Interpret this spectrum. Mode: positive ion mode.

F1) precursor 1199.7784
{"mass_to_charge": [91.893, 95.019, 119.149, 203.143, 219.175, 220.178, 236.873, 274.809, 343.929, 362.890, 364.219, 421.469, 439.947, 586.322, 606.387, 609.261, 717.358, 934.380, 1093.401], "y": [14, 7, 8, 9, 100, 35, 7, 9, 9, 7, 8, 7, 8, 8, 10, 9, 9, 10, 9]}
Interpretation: [M+Na]+ of C73H108O12, probably Antioxidant 1010, CC(C)(C)c1cc(CCC(=O)OCC(COC(=O)CCc2cc(C(C)(C)C)c(O)c(C(C)(C)C)c2)(COC(=O)CCc2cc(C(C)(C)C)c(O)c(C(C)(C)C)c2)COC(=O)CCc2cc(C(C)(C)C)c(O)c(C(C)(C)C)c2)cc(C(C)(C)C)c1O. This scan alone may not settle the call. (p = 0.88). RT 6.5 min.
Candidates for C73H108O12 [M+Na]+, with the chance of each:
88% Antioxidant 1010, CC(C)(C)c1cc(CCC(=O)OCC(COC(=O)CCc2cc(C(C)(C)C)c(O)c(C(C)(C)C)c2)(COC(=O)CCc2cc(C(C)(C)C)c(O)c(C(C)(C)C)c2)COC(=O)CCc2cc(C(C)(C)C)c(O)c(C(C)(C)C)c2)cc(C(C)(C)C)c1O
12% none of these
Fragment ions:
m/z 203.143 C14H19O+
m/z 219.175 C15H23O+ from *Cc1cc(C(C)(C)C)c(O)c(C(C)(C)C)c1

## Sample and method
Sample origin: Homo sapiens
MS platform: Q Exactive
Sample metadata: material: human milk
MassIVE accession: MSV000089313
